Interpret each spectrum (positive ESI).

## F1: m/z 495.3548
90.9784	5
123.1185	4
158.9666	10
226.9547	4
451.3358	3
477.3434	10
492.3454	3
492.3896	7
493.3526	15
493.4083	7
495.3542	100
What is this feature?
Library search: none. No confident formula. Losses from the precursor: H2O to 477.3434. Small ions: 123.1185 C9H15+. RT = 522 s

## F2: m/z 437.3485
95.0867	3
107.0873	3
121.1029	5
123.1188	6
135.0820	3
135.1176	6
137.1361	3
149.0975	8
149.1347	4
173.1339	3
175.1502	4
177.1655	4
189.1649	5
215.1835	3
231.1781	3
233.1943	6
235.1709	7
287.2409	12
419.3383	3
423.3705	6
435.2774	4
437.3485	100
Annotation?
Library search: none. No confident formula. Losses from the precursor: H2O to 419.3383. Small ions: 149.1347 C11H17+, 123.1188 C9H15+, 121.1029 C9H13+, 107.0873 C8H11+, 95.0867 C7H11+. RT = 533 s

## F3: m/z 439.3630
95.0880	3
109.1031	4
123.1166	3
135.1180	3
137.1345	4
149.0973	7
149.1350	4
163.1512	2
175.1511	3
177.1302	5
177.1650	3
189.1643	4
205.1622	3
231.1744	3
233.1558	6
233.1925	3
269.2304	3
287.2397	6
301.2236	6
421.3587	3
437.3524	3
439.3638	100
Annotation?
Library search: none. No confident formula. Small ions: 137.1345 C10H17+, 135.1180 C10H15+, 109.1031 C8H13+. RT = 545 s

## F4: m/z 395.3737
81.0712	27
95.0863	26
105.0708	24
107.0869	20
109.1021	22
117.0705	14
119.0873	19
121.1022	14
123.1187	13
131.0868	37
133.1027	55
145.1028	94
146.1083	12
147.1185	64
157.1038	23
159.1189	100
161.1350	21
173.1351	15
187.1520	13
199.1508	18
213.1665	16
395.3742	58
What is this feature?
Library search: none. No confident formula. Small ions: 123.1187 C9H15+, 121.1022 C9H13+, 109.1021 C8H13+, 107.0869 C8H11+, 95.0863 C7H11+, 81.0712 C6H9+. RT = 554 s

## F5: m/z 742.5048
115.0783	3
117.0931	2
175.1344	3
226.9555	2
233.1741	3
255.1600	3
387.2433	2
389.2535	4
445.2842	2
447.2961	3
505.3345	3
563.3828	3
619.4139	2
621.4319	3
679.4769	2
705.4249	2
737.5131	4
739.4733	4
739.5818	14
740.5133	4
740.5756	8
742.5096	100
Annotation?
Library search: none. No confident formula. Small ions: 117.0931 C6H13O2+. RT = 570 s

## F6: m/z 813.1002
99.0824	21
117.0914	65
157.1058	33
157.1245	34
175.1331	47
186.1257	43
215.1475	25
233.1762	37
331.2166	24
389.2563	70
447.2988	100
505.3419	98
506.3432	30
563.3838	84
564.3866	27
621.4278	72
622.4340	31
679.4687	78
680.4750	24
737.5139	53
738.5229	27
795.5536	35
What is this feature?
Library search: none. No confident formula. Small ions: 157.1245 C9H17O2+, 99.0824 C6H11O+. RT = 591 s

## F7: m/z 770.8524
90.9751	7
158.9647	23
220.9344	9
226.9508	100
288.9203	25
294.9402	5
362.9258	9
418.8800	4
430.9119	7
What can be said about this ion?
Probably not a sample metabolite as such: salt cluster ion, C11H11O22Na12+. (p = 0.53). RT = 733 s

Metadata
Sample origin: Homo sapiens
MS platform: impact
Material: feces
Clinical group: healthy
Method: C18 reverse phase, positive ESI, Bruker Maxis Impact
Extract: methanol-water (1:1)
Data set: SEED Grants - - Fecal
